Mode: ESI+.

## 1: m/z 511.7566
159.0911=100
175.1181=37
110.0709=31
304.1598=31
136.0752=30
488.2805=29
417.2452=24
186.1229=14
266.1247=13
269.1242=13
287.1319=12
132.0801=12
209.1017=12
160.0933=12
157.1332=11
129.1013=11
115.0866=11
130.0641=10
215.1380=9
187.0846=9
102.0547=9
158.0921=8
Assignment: Low-mass fragments fit 132.0801 C9H10N+, 115.0866 C5H11N2O+, 102.0547 C4H8NO2+. No formula scored well. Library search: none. Observed at 220 s.

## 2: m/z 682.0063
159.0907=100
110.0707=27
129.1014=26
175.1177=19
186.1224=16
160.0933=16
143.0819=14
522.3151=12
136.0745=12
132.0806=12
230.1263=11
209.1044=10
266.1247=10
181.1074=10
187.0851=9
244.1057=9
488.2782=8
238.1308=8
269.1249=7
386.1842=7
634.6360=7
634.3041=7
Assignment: Low-mass fragments fit 159.0907 C10H11N2+, 132.0806 C9H10N+. No formula scored well. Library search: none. Observed at 220 s.

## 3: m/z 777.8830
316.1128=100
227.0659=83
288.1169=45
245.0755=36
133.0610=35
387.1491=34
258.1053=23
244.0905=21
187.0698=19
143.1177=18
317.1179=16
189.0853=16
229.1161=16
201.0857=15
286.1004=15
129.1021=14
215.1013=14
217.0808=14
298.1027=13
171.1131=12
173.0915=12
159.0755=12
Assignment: No formula scored well. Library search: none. Observed at 226 s.

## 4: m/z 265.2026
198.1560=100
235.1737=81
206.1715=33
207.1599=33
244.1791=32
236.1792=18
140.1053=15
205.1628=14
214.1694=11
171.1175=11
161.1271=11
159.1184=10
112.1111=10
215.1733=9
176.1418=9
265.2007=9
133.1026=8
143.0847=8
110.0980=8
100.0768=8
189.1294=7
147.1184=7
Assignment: Low-mass fragments fit 112.1111 C7H14N+. No formula scored well. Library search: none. Observed at 228 s.

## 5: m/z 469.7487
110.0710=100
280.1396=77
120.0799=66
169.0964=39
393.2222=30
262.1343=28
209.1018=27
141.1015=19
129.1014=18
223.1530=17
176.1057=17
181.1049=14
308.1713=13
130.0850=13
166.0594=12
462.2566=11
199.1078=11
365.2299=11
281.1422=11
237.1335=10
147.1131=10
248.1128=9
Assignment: No formula scored well. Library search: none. Observed at 236 s.

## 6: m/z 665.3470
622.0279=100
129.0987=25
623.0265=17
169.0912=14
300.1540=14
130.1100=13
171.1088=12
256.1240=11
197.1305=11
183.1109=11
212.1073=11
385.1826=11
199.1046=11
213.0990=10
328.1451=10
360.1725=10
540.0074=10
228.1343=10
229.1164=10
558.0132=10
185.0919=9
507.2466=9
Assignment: The ion is C31H49N6O10+. A better scan would help confirm this. Observed at 242 s.

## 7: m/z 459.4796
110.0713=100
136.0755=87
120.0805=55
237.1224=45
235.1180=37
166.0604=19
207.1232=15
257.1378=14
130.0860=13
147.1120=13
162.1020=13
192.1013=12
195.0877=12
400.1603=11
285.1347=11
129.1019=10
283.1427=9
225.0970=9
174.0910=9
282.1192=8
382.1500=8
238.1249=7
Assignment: No formula scored well. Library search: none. Observed at 249 s.

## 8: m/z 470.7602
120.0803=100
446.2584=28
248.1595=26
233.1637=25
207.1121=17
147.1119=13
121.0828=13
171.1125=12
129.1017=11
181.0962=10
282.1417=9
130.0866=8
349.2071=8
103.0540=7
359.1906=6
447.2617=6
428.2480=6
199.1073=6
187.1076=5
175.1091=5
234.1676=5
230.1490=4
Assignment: Low-mass fragments fit 130.0866 C6H12NO2+, 103.0540 C8H7+. No formula scored well. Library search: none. Observed at 252 s.

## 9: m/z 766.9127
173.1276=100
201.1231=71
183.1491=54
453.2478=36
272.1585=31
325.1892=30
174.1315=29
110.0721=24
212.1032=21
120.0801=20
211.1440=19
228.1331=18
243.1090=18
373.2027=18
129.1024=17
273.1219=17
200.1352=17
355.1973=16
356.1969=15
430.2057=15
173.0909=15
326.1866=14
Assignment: No formula scored well. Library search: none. Observed at 257 s.

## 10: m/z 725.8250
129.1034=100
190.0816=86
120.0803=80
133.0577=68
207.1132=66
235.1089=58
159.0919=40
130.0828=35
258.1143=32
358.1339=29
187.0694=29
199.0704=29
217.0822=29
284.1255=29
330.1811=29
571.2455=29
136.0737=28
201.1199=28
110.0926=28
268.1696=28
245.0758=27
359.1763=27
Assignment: No formula scored well. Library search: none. Observed at 257 s.

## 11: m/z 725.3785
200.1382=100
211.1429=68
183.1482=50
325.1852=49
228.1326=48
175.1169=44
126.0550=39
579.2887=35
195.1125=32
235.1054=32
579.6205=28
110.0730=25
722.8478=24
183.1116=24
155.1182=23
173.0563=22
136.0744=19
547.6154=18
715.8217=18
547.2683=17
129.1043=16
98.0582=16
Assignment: Low-mass fragments fit 155.1182 C8H15N2O+. No formula scored well. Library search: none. Observed at 260 s.

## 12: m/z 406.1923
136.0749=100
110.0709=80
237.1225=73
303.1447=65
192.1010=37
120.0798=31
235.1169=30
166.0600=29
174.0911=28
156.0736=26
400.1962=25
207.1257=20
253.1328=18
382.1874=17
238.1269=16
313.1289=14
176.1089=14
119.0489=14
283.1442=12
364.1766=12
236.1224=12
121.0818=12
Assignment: Ion formula probably C20H28N3O6+. This ion alone may not settle the call. Observed at 264 s.
Fragment ions: 110.0709 C5H8N3+ | 119.0489 C8H7O+ | 136.0749 C8H10NO+ | 166.0600 C7H8N3O2+ | 174.0911 C11H12NO+ | 192.1010 C11H14NO2+ | 235.1169 C10H19O6+ loss of C10H9N3 | 237.1225 C12H17N2O3+ loss of C8H11NO3 | 253.1328 C16H17N2O+ loss of C4H11NO5 | 283.1442 C17H19N2O2+ loss of C3H9NO4 | 364.1766 C19H26NO6+ loss of CH2N2

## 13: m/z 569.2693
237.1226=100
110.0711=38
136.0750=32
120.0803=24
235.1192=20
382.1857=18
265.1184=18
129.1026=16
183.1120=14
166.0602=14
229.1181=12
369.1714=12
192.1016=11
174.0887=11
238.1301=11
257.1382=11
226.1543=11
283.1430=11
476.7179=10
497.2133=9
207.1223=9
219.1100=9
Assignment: No formula scored well. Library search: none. Observed at 270 s.

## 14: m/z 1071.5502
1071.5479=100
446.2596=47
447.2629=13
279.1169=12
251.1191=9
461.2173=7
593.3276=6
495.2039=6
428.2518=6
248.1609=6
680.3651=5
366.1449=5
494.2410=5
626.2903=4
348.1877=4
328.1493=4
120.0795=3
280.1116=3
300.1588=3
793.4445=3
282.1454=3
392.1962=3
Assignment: Tentatively CSCCC(N)C(=O)NC(Cc1ccccc1)C(=O)NC(CC(C)C)C(=O)NC(CO)C(=O)NC(Cc1ccccc1)C(=O)N1CCCC1C(=O)NC(C(=O)NC(C(=O)NC(CCCCN)C(=O)O)C(C)O)C(C)O or a related isomer (C51H78N10O13S, [M+H]+). Observed at 280 s.

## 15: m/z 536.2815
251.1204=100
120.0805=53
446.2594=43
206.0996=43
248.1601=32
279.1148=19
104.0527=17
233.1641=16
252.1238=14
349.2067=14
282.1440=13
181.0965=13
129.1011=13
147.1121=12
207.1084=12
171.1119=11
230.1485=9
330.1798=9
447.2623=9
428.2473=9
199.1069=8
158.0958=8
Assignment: Low-mass fragments fit 158.0958 C11H12N+. No formula scored well. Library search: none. Observed at 281 s.

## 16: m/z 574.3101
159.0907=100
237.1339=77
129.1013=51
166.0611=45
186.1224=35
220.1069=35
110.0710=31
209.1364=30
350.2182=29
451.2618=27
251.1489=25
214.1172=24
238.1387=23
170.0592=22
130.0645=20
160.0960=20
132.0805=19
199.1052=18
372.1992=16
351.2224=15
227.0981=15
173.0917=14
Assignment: Low-mass fragments fit 159.0907 C10H11N2+, 132.0805 C9H10N+, 130.0645 C9H8N+. No formula scored well. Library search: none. Observed at 283 s.

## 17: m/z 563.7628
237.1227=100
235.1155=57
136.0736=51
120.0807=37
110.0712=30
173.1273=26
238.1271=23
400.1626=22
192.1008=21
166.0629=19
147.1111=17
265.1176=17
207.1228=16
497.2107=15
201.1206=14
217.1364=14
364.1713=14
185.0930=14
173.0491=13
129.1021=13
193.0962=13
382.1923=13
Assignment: Low-mass fragments fit 147.1111 C6H15N2O2+. No formula scored well. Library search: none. Observed at 288 s.

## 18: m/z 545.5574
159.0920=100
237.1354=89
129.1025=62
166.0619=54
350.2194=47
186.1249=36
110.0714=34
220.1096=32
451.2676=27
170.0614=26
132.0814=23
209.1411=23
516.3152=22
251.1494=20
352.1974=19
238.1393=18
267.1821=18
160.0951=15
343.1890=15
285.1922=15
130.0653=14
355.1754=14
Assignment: Low-mass fragments fit 132.0814 C9H10N+, 130.0653 C9H8N+. No formula scored well. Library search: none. Observed at 291 s.

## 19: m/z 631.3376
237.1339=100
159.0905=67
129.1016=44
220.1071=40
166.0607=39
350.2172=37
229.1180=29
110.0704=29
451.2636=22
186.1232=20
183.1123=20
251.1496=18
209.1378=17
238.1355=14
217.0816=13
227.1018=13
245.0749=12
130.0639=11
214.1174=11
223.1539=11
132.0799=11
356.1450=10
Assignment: Low-mass fragments fit 132.0799 C9H10N+. Tentative formulas, best first: C37H47N2O7+, score 0.12. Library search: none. Observed at 295 s.

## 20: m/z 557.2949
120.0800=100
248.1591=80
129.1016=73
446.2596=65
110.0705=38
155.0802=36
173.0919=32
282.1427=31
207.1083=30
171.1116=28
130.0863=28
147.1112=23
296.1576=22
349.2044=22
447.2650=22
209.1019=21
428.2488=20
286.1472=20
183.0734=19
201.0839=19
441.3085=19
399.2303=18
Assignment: Neutral losses: C5H7NO3 to 428.2488. Low-mass fragments fit 147.1112 C6H15N2O2+. No formula scored well. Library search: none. Observed at 296 s.

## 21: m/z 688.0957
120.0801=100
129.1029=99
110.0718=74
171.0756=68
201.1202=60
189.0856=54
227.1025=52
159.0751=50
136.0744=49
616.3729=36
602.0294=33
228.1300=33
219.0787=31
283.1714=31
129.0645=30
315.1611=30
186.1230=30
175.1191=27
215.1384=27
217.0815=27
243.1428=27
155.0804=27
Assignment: No formula scored well. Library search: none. Observed at 299 s.

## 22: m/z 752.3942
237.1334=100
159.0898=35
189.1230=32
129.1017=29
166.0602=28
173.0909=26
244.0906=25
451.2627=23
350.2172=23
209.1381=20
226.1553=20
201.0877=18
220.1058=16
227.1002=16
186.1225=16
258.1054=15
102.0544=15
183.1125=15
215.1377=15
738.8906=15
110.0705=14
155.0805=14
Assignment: Low-mass fragments fit 102.0544 C4H8NO2+. No formula scored well. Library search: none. Observed at 302 s.

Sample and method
Organism or sample type: Homo sapiens
Acquired on: maXis
Preparation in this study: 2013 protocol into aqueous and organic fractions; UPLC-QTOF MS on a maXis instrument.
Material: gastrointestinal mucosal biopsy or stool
Method: aqueous extract, maXis
Data set: Human dataset
Tags: Human, Gastrointestinal tract
Accession: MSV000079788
